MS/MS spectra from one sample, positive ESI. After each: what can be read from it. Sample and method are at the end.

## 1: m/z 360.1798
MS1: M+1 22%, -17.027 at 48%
strong (>30%): 163.075 [C10H11O2+]
medium (5-30%): 105.034 [C7H5O+] 201.184 146.917 152.171 189.130
Assignment: Tentatively Di(propylene glycol) dibenzoate, CC(COCC(C)OC(=O)c1ccccc1)OC(=O)c1ccccc1 (C20H22O5, [M+NH4]+). Confidence 0.51. Elutes at 439 s. CE 30.
Ranked candidates for C20H22O5 [M+NH4]+: Di(propylene glycol) dibenzoate, CC(COCC(C)OC(=O)c1ccccc1)OC(=O)c1ccccc1 (51%) | 2-(2-benzoyloxypropoxy)propyl benzoate, CC(COC(=O)c1ccccc1)OCC(C)OC(=O)c1ccccc1 (3%) | other (46%)

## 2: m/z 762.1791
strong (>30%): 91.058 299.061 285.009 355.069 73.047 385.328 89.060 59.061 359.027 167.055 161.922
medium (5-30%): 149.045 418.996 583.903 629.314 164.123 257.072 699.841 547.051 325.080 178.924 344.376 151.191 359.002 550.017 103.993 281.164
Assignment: Small ions: 149.045 C5H9O5+, 89.060 C4H9O2+. Often a marker: 89.060 (polyethylene glycol unit); isomers are possible. The spectrum may be mixed. Elutes at 425 s. CE 30.

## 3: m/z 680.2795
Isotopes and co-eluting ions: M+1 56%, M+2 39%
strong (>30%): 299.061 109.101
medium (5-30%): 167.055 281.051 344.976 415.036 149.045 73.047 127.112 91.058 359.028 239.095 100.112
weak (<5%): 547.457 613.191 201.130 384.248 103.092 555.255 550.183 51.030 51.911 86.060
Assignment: Small ions: 149.045 C5H9O5+, 127.112 C8H15O+, 109.101 C8H13+, 100.112 C6H14N+. Elutes at 444 s. CE 30.

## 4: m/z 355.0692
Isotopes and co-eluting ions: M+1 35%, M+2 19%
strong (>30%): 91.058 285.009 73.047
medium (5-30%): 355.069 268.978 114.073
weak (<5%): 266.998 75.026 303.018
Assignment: Reads as siloxane background ion. Confidence 0.95. Elutes at 428 s. CE 30.

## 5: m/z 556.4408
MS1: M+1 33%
strong (>30%): 89.060 [C4H9O2+] 210.978 133.086 [C6H13O3+]
medium (5-30%): 210.991 177.112 [C8H17O4+] 503.881 182.082 [C9H12NO3+] 257.292 60.969 511.297 148.829 84.874
Assignment: [M+NH4]+ of C28H58O9; a weak lead is Octaethylene glycol monododecyl ether, CCCCCCCCCCCCOCCOCCOCCOCCOCCOCCOCCOCCO or something close to it. Likely class: Organooxygen compounds. Confidence 0.53. Elutes at 443 s. CE 30.
Ranked candidates for C28H58O9 [M+NH4]+: Octaethylene glycol monododecyl ether, CCCCCCCCCCCCOCCOCCOCCOCCOCCOCCOCCOCCO (39%) | CCCCCCOCCOCCOCCOCCOCCOCCOCCOCCOCCCCCC (13%) | CCCCCCCOCCOCCOCCOCCOCCOCCOCCOCCOCCCCC (10%) | other (38%)

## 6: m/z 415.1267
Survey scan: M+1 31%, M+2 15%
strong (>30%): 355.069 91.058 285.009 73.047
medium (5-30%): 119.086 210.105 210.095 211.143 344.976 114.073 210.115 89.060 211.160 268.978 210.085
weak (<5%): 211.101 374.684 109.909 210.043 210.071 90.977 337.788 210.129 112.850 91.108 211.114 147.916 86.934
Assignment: Reads as siloxane background ion. Confidence 0.95. Elutes at 430 s. CE 30.

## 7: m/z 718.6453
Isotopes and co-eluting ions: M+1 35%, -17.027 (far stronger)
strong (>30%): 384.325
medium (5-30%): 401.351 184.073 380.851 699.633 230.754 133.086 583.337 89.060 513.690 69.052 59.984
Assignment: Small ions: 133.086 C6H13O3+, 89.060 C4H9O2+. Elutes at 436 s. CE 30.

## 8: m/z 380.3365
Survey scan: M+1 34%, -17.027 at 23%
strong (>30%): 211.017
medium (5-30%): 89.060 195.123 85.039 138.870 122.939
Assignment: Small ions: 89.060 C4H9O2+, 85.039 C3H5N2O+. Often a marker: 89.060 (polyethylene glycol unit); isomers are possible. Elutes at 426 s. CE 30.

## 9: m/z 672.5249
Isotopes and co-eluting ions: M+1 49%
strong (>30%): 89.060 [C4H9O2+] 133.086 [C6H13O3+]
medium (5-30%): 558.886 356.146 83.870 98.117 55.923 247.841 101.082
Assignment: Tentative composition C34H74NO11+. Confidence 0.69. Elutes at 437 s. CE 30.
Ranked candidates for C34H70O11 [M+NH4]+: CCCCCCCCCCCCCCOCCOCCOCCOCCOCCOCCOCCOCCOCCOCCO (22%) | CCCCCCCOCCOCCOCCOCCOCCOCCOCCOCCOCCOCCOCCCCCCC (5%) | CCCCCCCCOCCOCCOCCOCCOCCOCCOCCOCCOCCOCCOCCCCCC (5%) | other (68%)

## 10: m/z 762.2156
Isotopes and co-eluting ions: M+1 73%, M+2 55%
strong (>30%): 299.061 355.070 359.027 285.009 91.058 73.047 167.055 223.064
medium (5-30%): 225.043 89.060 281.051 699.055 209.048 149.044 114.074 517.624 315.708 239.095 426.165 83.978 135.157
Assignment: Small ions: 149.044 C5H9O5+, 89.060 C4H9O2+. Elutes at 433 s. CE 30.

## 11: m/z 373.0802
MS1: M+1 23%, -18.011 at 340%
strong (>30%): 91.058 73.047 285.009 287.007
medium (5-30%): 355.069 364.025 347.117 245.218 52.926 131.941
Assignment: Reads as siloxane background ion. Confidence 0.95. Elutes at 427 s. CE 30.

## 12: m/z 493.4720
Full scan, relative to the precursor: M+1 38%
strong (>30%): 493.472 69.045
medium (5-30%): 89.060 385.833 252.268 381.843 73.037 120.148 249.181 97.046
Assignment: Formula candidates: C31H61N2O2+, score 0.57. Assuming C31H61N2O2+: assigned ions: 252.268 C17H34N+, 69.045 C3H5N2+. Elutes at 426 s. CE 30.

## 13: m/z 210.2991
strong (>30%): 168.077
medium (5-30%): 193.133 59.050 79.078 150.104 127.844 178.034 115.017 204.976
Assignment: Unassigned. The spectrum may be mixed. Elutes at 438 s. CE 30.

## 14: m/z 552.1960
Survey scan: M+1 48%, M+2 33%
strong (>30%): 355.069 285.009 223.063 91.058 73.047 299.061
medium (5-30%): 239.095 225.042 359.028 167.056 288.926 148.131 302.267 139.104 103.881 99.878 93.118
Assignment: Reads as siloxane background ion. Confidence 0.95. Elutes at 428 s. CE 30.

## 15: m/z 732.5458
strong (>30%): 384.325 89.060 [C4H9O2+]
medium (5-30%): 401.352 133.086 [C6H13O3+] 355.299 [C25H39O+] 105.070 [C8H9+] 131.085 [C10H11+] 699.548 289.360 58.015 524.029 422.272 349.818 256.869 386.424 158.145 158.042 248.306 255.084 699.630 378.108 53.047 304.178 549.540 73.908
Assignment: Tentative composition C36H78NO13+. The call may need more than this one scan. Confidence 0.73. The spectrum may be mixed. Elutes at 441 s. CE 30.

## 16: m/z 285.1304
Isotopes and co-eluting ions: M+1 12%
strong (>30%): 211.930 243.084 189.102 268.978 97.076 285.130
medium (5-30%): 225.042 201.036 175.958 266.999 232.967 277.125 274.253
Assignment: Neutral losses: C3H6 to 243.084. Elutes at 430 s. CE 30.

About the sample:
Instrument: Thermo Q Exactive HF-X Orbitrap
Study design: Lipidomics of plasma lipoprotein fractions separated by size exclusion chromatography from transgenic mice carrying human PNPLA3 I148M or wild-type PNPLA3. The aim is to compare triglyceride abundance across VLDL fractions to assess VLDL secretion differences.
Run type: pooled QC
Method: reversed phase C30, polarity switching
Sample metadata: material: Blood (plasma); chromatography: Reversed phase; Thermo Accucore C30 (150 x 2.1 mm, 2.6 µm); sample source: Plasma VLDL Fraction
Data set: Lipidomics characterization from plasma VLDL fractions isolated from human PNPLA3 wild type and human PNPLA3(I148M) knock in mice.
